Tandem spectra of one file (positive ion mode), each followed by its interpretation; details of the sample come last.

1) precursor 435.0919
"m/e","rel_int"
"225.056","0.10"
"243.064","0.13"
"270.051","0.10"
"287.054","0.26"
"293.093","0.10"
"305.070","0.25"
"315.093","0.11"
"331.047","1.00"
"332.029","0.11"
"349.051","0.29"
Candidate ion formulas, none certain: C14H20N4O10P+ (93% of fragment height). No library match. RT 0.4 min.

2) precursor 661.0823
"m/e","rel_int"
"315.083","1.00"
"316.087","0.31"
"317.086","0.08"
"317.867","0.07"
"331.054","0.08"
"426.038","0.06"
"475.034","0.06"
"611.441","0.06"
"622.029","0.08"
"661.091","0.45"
Candidate ion formulas, none certain: C30H22NaO16+ (75% of fragment height). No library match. RT 0.5 min.

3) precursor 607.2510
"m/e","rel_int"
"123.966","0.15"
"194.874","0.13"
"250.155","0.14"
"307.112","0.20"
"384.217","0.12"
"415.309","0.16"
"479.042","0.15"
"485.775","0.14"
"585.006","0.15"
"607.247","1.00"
Best ion formula, uncertain: C33H36N4NaO6+. This ion alone may not settle the call. RT 3.4 min.

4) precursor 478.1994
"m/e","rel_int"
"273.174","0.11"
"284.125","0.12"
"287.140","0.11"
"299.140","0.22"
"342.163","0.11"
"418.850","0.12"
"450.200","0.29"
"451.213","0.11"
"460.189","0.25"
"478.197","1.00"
Losses from the precursor: H2O to 460.189, CO to 450.200. Candidate ion formulas, none certain: C26H28N3O6+ (73% of fragment height). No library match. RT 3.8 min.

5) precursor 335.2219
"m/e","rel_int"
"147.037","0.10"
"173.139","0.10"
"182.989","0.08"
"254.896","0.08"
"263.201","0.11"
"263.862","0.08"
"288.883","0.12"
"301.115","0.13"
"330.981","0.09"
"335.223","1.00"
Best ion formula, uncertain: C18H32NaO4+. This scan alone may not settle the call. RT 4.4 min.

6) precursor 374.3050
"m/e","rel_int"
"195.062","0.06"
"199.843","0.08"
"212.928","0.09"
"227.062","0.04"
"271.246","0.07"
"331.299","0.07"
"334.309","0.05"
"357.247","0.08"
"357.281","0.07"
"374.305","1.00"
Ion formula C22H41NNaO2+; adduct and structure open. This ion alone may not settle the call. RT 5.1 min.

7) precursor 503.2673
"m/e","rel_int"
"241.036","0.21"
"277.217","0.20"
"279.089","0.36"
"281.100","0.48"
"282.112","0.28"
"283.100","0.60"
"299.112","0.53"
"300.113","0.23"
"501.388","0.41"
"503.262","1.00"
No formula scored well. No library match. RT 5.4 min.

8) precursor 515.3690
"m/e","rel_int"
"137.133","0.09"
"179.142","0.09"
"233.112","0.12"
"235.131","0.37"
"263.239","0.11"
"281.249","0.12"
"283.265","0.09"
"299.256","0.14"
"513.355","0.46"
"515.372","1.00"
No formula scored well. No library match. RT 5.5 min.

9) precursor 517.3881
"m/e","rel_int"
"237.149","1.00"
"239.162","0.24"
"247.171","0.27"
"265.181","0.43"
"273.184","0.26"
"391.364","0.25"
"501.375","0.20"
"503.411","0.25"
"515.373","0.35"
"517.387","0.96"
Best ion formula, uncertain: C30H54NaO5+. This ion alone may not settle the call. RT 5.7 min.
Peak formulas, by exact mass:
- 247.171 C16H23O2+
- 265.181 C16H25O3+
- 517.387 C30H54NaO5+ precursor

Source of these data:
Organism or sample type: Homo sapiens
Acquired on: maXis
Preparation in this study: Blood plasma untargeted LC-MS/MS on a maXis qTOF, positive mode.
Time: 060 min after dosing
Material: blood plasma
Treatment: probe drugs (omeprazole, dextromethorphan, caffeine, midazolam)
Method: LC-MS/MS positive mode maXis
Clinical group: after antibiotics
Dataset: INN - Drug Metabolism Blood
Tags: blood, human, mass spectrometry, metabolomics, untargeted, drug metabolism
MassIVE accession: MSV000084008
